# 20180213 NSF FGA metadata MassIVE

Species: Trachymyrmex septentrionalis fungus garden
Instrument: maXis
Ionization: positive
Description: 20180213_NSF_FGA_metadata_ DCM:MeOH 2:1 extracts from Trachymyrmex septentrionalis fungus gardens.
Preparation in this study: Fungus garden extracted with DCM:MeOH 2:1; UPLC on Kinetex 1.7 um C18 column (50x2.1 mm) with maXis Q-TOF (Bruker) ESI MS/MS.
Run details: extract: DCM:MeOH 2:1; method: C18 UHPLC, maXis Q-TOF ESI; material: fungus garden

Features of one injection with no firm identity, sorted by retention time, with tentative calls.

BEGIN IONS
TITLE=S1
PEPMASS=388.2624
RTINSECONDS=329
119.0505 3
183.1157 2
187.1145 10
209.0971 2
210.1022 2
223.1104 7 C16H15O+
247.1466 2
265.1584 100 C19H21O+
266.1614 14
343.2049 34 C25H27O+ (C2H7N lost)
344.2087 5
END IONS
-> Best ion formula, uncertain: C27H34NO+. Confidence 0.79.

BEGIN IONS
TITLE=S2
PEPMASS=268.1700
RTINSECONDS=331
105.0708 23 C8H9+
106.0368 7
118.0717 8
119.0035 8
119.0499 44 C8H7O+
119.0864 28 C9H11+
120.0510 10
122.0608 9 C7H8NO+
136.0755 100 C8H10NO+
137.0784 12
151.1509 19
155.0896 7
156.1061 8
173.1225 9
205.0996 26 C16H13+ (C2H9NO lost)
215.0604 7
215.0868 42
216.0876 14
221.1422 10
233.1005 7
236.1524 8
268.1717 34 C18H22NO+ precursor
END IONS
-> Ion C18H22NO+, likely [M+H]+ of C18H21NO; structure open. Class: Benzene and substituted derivatives. Confidence 0.81.

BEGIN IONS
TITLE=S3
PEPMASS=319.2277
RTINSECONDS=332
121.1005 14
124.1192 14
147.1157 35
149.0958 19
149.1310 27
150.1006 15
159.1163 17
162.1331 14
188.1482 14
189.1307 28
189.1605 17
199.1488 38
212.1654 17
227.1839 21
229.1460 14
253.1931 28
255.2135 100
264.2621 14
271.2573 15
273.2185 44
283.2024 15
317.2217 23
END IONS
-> Best ion formula, uncertain: C20H31O3+. Some main peaks are unassigned, so the spectrum may be mixed.

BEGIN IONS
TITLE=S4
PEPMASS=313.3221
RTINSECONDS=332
111.0801 4
136.0802 4
138.1383 3
144.0563 3
145.0684 3
146.0736 2
147.0710 3
155.0584 3
171.1205 2
211.2064 6 C14H27O+
212.2073 2
226.1259 3
227.1678 3
231.0603 3
233.0752 3
262.9095 3
268.1715 3
268.2270 3
268.2633 100 C17H34NO+ (C2H7N lost)
269.2631 17
311.3132 2
313.3212 11 C19H41N2O+ precursor
END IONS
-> Best ion formula, uncertain: C19H41N2O+. This scan alone may not settle the call. Confidence 0.72.
Structure candidates for C19H40N2O [M+H]+, most likely first: N-[3-(dimethylamino)propyl]tetradecanamide, CCCCCCCCCCCCCC(=O)NCCCN(C)C 14%; N-[2-(dimethylamino)ethyl]-N-methyltetradecanamide, CCCCCCCCCCCCCC(=O)N(C)CCN(C)C 6%; none of these 80%

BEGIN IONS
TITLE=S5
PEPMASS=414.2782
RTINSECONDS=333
110.0607 6 C6H8NO+
116.0359 6
117.0710 5 C9H9+
119.0886 7
158.0887 9
195.1263 6
222.1403 8
237.1280 100 C17H17O+
238.1300 17
247.1113 8 C18H15O+
285.2253 5
292.9794 5
315.1792 37
316.1761 11
353.1471 5
355.2098 5
361.1227 5
371.1947 6
372.1386 6
407.2080 5
412.2408 5
414.2758 5 C29H36NO+ precursor
END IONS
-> The ion is C29H36NO+. This scan alone may not settle the call. Confidence 0.98.

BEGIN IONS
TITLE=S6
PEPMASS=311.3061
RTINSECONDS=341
130.1237 4
152.0592 5
172.1138 5
185.0068 5
186.0930 4
209.1191 4
212.2094 4
222.1466 4
223.1511 6
232.0888 4
240.2383 3
242.1542 8
242.2445 19
244.0963 4
247.1226 4
268.2337 6
268.2622 36 C17H34NO+ (C2H5N lost)
269.2718 5
279.0986 4
282.2770 100 C18H36NO+ (CH3N lost)
283.2821 23
296.2878 3
END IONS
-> Ion C19H39N2O+, likely [M+H]+ of C19H38N2O; structure open. Confidence 0.74.

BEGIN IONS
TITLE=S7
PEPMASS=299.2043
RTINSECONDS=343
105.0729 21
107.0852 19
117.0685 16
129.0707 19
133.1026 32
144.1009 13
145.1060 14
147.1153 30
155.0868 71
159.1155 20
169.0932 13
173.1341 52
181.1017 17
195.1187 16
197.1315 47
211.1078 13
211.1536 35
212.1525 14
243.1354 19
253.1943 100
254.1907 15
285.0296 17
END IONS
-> Low-mass fragments fit 107.0852 C8H11+.

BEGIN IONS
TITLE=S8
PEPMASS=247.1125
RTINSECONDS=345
105.0316 8
107.0906 11
115.0561 17
119.0810 12
132.0593 7
149.0187 7
153.0735 10
179.1401 8
180.0924 8
203.0846 11 C16H11+ (C2H4O lost)
204.0935 100
215.0848 18 C17H11+ (CH4O lost)
217.0998 14 C17H13+ (CH2O lost)
219.1131 20
228.0885 10
229.1004 36 C18H13+ (H2O lost)
230.1075 9
231.0825 25
232.0863 88
232.1215 15
233.1150 14
247.1130 75 C18H15O+ precursor
END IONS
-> Best ion formula, uncertain: C18H15O+. Confidence 0.81.

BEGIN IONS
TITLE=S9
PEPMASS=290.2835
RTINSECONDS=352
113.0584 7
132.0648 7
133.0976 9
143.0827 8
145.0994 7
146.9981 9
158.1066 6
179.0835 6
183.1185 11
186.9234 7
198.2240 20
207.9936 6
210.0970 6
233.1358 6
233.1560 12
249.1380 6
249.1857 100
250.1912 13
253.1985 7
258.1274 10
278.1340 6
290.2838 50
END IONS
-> Best ion formula, uncertain: C20H36N+. This scan alone may not settle the call. Some main peaks are unassigned, so the spectrum may be mixed.

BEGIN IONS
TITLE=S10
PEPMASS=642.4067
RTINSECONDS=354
157.0646 17 C11H9O+
159.1112 20
171.0811 12 C12H11O+
175.0730 20
210.1828 15
231.1673 20
238.1785 100 C14H24NO2+
239.1870 15 C12H23N4O+
256.1270 31 C11H18N3O4+
256.1926 30
274.1365 25 C6H20N5O7+
279.2057 18 C16H27N2O2+
297.2162 32 C16H29N2O3+
307.1991 28
312.1570 11
325.2164 24 C22H29O2+
376.2217 25 C20H30N3O4+
394.2365 37
412.2471 19
429.2596 9 C21H37N2O7+
483.3096 12
511.3092 11 C25H43N4O7+
END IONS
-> Best ion formula, uncertain: C31H56N5O9+. Confidence 0.59.
Structure candidates for C31H55N5O9 [M+H]+, most likely first: Stephensiolide D, CCCCCCCCCC(=O)NC1C(=O)NC(CO)C(=O)NC(CO)C(=O)NC(C(C)C)C(=O)NC(C(C)CC)C(=O)OC1C 20%; none of these 80%

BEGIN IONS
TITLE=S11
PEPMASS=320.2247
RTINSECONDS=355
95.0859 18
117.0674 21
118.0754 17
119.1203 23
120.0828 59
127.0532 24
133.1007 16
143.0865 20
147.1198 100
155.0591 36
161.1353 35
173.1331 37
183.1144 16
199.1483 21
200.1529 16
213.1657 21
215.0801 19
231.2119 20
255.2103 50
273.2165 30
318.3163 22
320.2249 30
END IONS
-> Low-mass fragments fit 173.1331 C13H17+, 143.0865 C11H11+, 95.0859 C7H11+.

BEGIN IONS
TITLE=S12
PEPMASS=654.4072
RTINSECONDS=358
139.0600 21
143.0907 27
147.0732 23
173.1320 24 C13H17+
199.1089 19 C9H15N2O3+
201.1660 19
217.1515 19
256.1237 44 C6H18N5O6+
264.1934 100
282.1449 18 C13H20N3O4+
282.1957 27 C18H24N3+
323.2365 35 C23H31O+
333.2178 53
348.1892 18
351.2253 42
394.2661 18
402.2390 36 C22H32N3O4+
420.2422 52 C17H34N5O7+
438.2779 25 C19H40N3O8+
439.2802 25 C23H39N2O6+
459.0110 18
537.3160 27 C28H45N2O8+
END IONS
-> Best ion formula, uncertain: C32H56N5O9+. Confidence 0.57.
Structure candidates for C32H55N5O9 [M+H]+, most likely first: Stephensiolide E, CCCCCCC=CCCCC(=O)NC1C(=O)NC(CO)C(=O)NC(CO)C(=O)NC(C(C)C)C(=O)NC(C(C)C)C(=O)OC1C 38%; none of these 62%

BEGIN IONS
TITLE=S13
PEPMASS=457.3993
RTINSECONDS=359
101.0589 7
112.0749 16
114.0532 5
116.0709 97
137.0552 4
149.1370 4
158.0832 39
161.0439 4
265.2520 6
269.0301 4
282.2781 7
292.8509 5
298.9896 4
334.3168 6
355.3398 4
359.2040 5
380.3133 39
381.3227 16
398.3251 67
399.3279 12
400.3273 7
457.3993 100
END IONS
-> Tentative formulas, best first: C26H53N2O4+ 0.21. Neutral losses: C3H9N to 398.3251. Low-mass fragments fit 116.0709 C5H10NO2+.

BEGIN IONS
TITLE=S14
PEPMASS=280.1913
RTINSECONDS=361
109.0657 4
134.0613 3
135.1157 3
136.0753 3
136.1119 3
147.1137 4
150.0914 5 C9H12NO+
152.1085 3
164.1105 3
178.0598 3
180.0748 3
195.0852 12
196.0967 3
207.1060 3
213.0773 4
223.0804 3
224.1294 100 C12H18NO3+ (C4H8 lost)
225.1306 8
226.1320 3
233.0667 3
251.1473 3
280.1920 58 C16H26NO3+ precursor
END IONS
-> Ion C16H26NO3+, likely [M+H]+ of C16H25NO3; structure open. This scan alone may not settle the call. Confidence 0.80.
Structure candidates for C16H25NO3 [M+H]+, most likely first: Axomadol, COc1cccc(C2(O)CC(O)CCC2CN(C)C)c1 13%; none of these 87%

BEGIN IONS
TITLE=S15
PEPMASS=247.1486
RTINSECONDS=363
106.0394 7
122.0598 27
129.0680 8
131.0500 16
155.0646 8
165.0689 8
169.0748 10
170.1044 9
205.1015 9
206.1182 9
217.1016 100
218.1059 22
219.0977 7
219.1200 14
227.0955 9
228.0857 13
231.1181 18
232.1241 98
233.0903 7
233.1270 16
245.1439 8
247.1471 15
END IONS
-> Tentative formulas, best first: C19H19+ 0.82. Assuming C19H19+: fragment formulas: 231.1181 C18H15+, 217.1016 C17H13+, 205.1015 C16H13+, 165.0689 C13H9+.

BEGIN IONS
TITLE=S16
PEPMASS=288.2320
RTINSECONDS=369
95.0858 4
105.0312 3
126.0894 3
128.0645 4
129.0728 10
131.0831 3
133.0278 3
133.1010 3
143.0797 4
147.0809 100 C10H11O+
148.0658 4
148.0858 9
164.1039 2
176.1451 3
183.0776 2
189.1281 22 C13H17O+ (C6H13N lost)
190.1284 5
198.2260 2
205.1741 3
246.1826 4 C16H24NO+ (C3H6 lost)
271.1800 3
288.2337 14 C19H30NO+ precursor
END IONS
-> Best ion formula, uncertain: C19H30NO+. This scan alone may not settle the call. Confidence 0.77.

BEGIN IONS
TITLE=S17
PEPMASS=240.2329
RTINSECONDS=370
102.0875 14
115.9902 9
119.0578 14
136.9569 4
155.0590 11
158.1545 100 C9H20NO+ (C6H10 lost)
159.1709 5
178.1166 14
185.0150 13
189.0196 10
196.1166 8
206.0685 9
215.0712 9
225.0292 11
240.2306 24 C15H30NO+ precursor
END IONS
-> Ion C15H30NO+, likely [M+H]+ of C15H29NO; structure open. This scan alone may not settle the call. Confidence 0.82.

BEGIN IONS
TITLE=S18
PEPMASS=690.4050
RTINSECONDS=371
100.1153 2
279.1162 1
301.2166 1 C20H29O2+
340.1851 1
371.1631 3
409.1216 1
427.2234 3
433.2542 1
460.2522 4
471.1342 2
478.2593 5
479.2520 3 C23H35N4O7+
480.2582 2
531.3108 2
577.3205 18
578.3276 6
628.3604 2 C32H51N3NaO8+ (CH6N2O lost)
646.3853 5
647.3582 3 C31H52N4NaO9+ (C2H5N lost)
647.4025 2 C32H56N4NaO8+ (HNCO lost)
672.3919 3 C33H55N5NaO8+ (H2O lost)
690.4042 100 C33H57N5NaO9+ precursor
END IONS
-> Best ion formula, uncertain: C33H57N5NaO9+. Confidence 0.57.
Structure candidates for C33H57N5O9 [M+Na]+, most likely first: Stephensiolide F, CCCCCCC=CCCCC(=O)NC1C(=O)NC(CO)C(=O)NC(CO)C(=O)NC(C(C)C)C(=O)NC(C(C)CC)C(=O)OC1C 20%; none of these 80%

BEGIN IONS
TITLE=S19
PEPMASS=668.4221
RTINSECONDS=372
107.0485 7 C7H7O+
157.0648 7 C11H9O+
159.1091 10
187.1062 17 C8H15N2O3+
231.1705 8 C11H23N2O3+
236.2005 22 C15H26NO+
256.1330 19 C16H18NO2+
264.1949 39 C16H26NO2+
274.1426 17 C16H20NO3+
282.2032 25 C11H28N3O5+
323.2337 27
327.2959 7
333.2155 22 C19H29N2O3+
334.2215 9
351.2234 24 C14H31N4O6+
352.2258 14 C23H30NO2+
392.2571 9
402.2358 22
420.2497 42 C22H34N3O5+
438.2635 20
540.0054 11
622.0323 100
END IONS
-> Best ion formula, uncertain: C33H58N5O9+. Confidence 0.57.
Structure candidates for C33H57N5O9 [M+H]+, most likely first: Stephensiolide F, CCCCCCC=CCCCC(=O)NC1C(=O)NC(CO)C(=O)NC(CO)C(=O)NC(C(C)C)C(=O)NC(C(C)CC)C(=O)OC1C 38%; none of these 62%

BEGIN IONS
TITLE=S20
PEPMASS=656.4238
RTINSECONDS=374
159.1116 27 C7H15N2O2+
187.1100 15
213.1028 15 C13H13N2O+
218.1583 20
238.2214 23
256.1302 52
256.2222 19
266.2098 100 C16H28NO2+
267.2214 33
268.2168 17
274.1379 19 C11H20N3O5+
284.2256 22
325.2407 34 C20H29N4+
335.2289 51 C14H31N4O5+
353.2385 46 C14H33N4O6+
365.1333 36
373.2101 16 C16H29N4O6+
394.2692 18 C21H36N3O4+
404.2624 33
422.2663 37 C22H36N3O5+
457.3114 15
459.2918 15 C24H43O8+
END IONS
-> Best ion formula, uncertain: C32H58N5O9+. Confidence 0.57.
Structure candidates for C32H57N5O9 [M+H]+, most likely first: Stephensiolide G, CCCCCCCCCCCC(=O)NC1C(=O)NC(CO)C(=O)NC(CO)C(=O)NC(C(C)C)C(=O)NC(C(C)C)C(=O)OC1C 38%; none of these 62%

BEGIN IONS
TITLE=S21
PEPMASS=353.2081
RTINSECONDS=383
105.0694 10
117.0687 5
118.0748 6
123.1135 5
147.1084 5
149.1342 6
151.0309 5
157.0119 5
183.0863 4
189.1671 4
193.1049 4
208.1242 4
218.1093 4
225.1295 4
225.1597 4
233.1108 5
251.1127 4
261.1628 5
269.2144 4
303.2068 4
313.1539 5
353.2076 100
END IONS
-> Low-mass fragments fit 105.0694 C8H9+.

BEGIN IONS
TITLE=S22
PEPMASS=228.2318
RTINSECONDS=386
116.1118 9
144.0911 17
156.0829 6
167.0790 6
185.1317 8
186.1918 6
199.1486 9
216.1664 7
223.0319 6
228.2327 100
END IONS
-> Best ion formula, uncertain: C14H30NO+. This scan alone may not settle the call.
